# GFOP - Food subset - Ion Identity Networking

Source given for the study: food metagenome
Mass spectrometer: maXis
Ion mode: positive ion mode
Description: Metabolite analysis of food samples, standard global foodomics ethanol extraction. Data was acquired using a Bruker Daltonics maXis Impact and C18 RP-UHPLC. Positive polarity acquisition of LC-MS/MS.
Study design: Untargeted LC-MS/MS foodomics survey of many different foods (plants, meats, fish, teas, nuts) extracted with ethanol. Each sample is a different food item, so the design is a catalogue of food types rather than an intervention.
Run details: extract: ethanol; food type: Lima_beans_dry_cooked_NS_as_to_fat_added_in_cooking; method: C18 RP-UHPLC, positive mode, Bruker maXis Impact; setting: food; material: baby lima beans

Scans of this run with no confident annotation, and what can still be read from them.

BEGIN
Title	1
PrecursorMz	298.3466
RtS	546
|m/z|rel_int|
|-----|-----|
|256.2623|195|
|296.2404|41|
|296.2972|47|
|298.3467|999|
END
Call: Ion formula probably C20H44N+.

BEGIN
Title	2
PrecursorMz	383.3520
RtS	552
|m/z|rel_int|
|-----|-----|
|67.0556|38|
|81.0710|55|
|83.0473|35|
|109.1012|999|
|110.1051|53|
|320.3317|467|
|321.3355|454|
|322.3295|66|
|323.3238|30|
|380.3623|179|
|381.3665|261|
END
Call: Ion formula probably C24H47O3+.

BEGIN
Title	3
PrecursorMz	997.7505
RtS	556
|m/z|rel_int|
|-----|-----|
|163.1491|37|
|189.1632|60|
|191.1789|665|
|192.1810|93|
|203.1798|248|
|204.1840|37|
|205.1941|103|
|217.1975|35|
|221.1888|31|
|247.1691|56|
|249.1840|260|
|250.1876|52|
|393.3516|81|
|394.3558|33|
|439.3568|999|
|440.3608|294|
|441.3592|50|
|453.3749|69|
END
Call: Ion C64H101O8+, likely [2M+H]+ of C32H50O4; structure open. This ion alone may not settle the call.
Fragment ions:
  453.3749 C31H49O2+
  439.3568 C30H47O2+
  393.3516 C29H45+
  247.1691 C16H23O2+
  203.1798 C15H23+
  191.1789 C14H23+
  189.1632 C14H21+

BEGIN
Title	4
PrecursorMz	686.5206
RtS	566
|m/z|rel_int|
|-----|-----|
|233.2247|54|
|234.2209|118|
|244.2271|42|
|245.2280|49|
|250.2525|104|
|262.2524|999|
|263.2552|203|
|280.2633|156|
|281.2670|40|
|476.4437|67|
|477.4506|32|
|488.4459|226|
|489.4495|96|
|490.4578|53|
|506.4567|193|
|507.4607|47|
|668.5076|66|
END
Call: Tentatively the lipid HexCer 32:2;O3 (C38H71NO9, [M+H]+).
Fragment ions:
  506.4567 C32H60NO3+
  488.4459 C32H58NO2+
  280.2633 C18H34NO+
  262.2524 C18H32N+
  250.2525 C17H32N+
  244.2271 C14H30NO2+

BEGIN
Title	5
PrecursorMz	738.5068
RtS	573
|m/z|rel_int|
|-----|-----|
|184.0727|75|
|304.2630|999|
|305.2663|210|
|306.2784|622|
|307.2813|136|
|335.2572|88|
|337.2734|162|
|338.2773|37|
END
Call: [M+H]+ of C41H72NO8P; a weak lead is CCC=CCC=CCC=CCCCCCCCC(=O)OCC(O)COP(=O)(O)OCCNC(=O)CCCCCCCC=CCC=CCCCCC or something close to it. Likely class: Glycerophospholipids.
Chance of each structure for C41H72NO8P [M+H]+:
  CCC=CCC=CCC=CCCCCCCCC(=O)OCC(O)COP(=O)(O)OCCNC(=O)CCCCCCCC=CCC=CCCCCC: 0.51
  not listed: 0.49
Fragment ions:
  337.2734 C21H37O3+
  335.2572 C21H35O3+
  306.2784 C20H36NO+
  304.2630 C20H34NO+
  184.0727 C5H15NO4P+

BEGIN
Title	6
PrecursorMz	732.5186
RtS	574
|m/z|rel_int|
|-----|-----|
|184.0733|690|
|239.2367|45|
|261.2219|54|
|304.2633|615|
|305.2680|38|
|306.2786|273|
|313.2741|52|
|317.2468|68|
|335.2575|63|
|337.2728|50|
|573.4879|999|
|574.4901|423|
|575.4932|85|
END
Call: Ion formula probably C39H75NO9P+.
Fragment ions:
  573.4879 C37H65O4+
  337.2728 C21H37O3+
  335.2575 C21H35O3+
  317.2468 C21H33O2+
  313.2741 C19H37O3+
  306.2786 C20H36NO+
  304.2633 C20H34NO+
  261.2219 C18H29O+
  239.2367 C16H31O+
  184.0733 C5H15NO4P+

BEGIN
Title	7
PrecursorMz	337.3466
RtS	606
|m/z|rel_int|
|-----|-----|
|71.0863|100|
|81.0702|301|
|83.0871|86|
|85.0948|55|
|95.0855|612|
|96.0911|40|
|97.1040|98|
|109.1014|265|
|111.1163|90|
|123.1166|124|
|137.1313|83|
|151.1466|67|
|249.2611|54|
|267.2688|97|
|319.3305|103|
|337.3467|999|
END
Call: Ion formula probably C23H45O+.
Fragment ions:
  337.3467 C23H45O+ (precursor)
  267.2688 C18H35O+ loss of C5H10
  123.1166 C9H15+
  111.1163 C8H15+
  109.1014 C8H13+
  95.0855 C7H11+
  81.0702 C6H9+
  71.0863 C5H11+

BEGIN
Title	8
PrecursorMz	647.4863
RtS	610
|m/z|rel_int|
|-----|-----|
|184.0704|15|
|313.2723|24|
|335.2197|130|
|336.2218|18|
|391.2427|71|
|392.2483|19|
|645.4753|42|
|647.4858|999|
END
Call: Ion formula probably C37H68NaO7+. A better scan would help confirm this.
